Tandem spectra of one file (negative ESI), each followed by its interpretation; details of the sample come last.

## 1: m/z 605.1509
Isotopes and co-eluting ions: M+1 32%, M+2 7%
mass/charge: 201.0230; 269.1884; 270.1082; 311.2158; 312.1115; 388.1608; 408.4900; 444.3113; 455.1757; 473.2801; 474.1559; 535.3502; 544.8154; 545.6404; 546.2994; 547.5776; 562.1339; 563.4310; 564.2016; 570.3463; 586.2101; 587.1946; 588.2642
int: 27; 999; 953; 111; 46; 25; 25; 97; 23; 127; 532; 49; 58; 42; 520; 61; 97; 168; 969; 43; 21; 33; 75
Tentative composition C28H29O15-. This scan alone may not settle the call. Much of the strong signal is not assigned to this ion. Elutes at 5192 s. CE 35.

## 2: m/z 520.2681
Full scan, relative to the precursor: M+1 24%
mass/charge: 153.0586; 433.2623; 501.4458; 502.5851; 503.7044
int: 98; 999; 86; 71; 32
Formula: undetermined. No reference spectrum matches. Elutes at 5200 s. CE 35.

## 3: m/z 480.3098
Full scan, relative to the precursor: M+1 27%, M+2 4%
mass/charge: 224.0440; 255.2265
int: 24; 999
Tentative composition C23H47NO7P-. This scan alone may not settle the call. Elutes at 5205 s. CE 35.

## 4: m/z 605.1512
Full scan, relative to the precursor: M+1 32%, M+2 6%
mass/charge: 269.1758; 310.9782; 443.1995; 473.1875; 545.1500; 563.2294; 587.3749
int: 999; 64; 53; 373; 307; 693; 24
Tentative composition C28H29O15-. This scan alone may not settle the call. Elutes at 5210 s. CE 35.

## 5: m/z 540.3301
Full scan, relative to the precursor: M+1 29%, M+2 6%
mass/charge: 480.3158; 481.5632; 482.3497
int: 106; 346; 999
Tentative composition C25H51NO9P-. Elutes at 5215 s. CE 35.

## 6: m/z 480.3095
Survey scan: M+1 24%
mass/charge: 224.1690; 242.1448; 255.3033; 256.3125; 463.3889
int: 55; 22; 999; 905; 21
Tentative composition C23H47NO7P-. This scan alone may not settle the call. Elutes at 5216 s. CE 35.

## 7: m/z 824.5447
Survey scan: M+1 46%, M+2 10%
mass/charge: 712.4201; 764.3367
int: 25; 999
Tentative composition C45H79NO10P-. Much of the strong signal is not assigned to this ion. Elutes at 5221 s. CE 35.

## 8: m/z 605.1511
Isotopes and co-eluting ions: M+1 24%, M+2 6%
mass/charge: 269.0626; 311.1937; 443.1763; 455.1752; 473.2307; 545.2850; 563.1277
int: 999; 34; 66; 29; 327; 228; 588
Tentative composition C28H29O15-. This scan alone may not settle the call. Much of the strong signal is not assigned to this ion. Elutes at 5225 s. CE 35.

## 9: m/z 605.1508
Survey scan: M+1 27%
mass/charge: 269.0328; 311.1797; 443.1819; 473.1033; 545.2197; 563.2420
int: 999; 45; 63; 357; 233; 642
Tentative composition C28H29O15-. This scan alone may not settle the call. Much of the strong signal is not assigned to this ion. Elutes at 5229 s. CE 35.

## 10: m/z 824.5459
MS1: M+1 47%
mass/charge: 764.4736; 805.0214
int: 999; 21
Tentative composition C45H79NO10P-. This scan alone may not settle the call. Much of the strong signal is not assigned to this ion. Elutes at 5230 s. CE 35.

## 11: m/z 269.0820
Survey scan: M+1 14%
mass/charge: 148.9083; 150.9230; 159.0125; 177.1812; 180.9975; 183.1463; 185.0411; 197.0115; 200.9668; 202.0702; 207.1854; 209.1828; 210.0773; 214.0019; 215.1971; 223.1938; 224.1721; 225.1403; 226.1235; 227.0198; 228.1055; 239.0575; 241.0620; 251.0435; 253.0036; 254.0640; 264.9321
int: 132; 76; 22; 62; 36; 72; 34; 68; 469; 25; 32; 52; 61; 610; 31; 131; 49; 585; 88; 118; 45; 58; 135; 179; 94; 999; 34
Tentative composition C16H13O4-. Much of the strong signal is not assigned to this ion. Elutes at 5249 s. CE 35.

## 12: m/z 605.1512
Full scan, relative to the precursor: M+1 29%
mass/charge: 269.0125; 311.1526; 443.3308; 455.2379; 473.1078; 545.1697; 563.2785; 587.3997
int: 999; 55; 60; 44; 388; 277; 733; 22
Tentative composition C28H29O15-. This scan alone may not settle the call. Elutes at 5253 s. CE 35.

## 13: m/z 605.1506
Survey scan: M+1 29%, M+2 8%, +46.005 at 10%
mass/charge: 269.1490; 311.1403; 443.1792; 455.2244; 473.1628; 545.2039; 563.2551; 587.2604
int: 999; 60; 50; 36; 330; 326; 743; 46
The ion is C28H29O15-. This scan alone may not settle the call. Much of the strong signal is not assigned to this ion. Elutes at 5257 s. CE 35.

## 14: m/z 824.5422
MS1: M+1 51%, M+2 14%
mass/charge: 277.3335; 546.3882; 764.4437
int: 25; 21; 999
Tentative composition C45H79NO10P-. This scan alone may not settle the call. Much of the strong signal is not assigned to this ion. Elutes at 5258 s. CE 35.

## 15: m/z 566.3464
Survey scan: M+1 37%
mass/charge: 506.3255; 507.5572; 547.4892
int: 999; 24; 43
Tentative composition C27H53NO9P-. Estimated probability 0.53. Elutes at 5258 s. CE 35.
Peak assignments: 506.3255: C25H49NO7P- (C2H4O2 lost)

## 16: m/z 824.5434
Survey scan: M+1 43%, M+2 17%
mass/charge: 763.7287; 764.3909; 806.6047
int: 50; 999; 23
Tentative composition C45H79NO10P-. This scan alone may not settle the call. Much of the strong signal is not assigned to this ion. Elutes at 5263 s. CE 35.

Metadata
Listed for the study as a whole: Petroselinum crispum, blank sample
Acquired on: LTQ-FT (Thermo Fisher Scientific)
Sample: treatment: greenhouse grown; cultivar: Paramount; organism: Petroselinum crispum; tissue: shoot
Dataset: LC-MS analysis of parsley
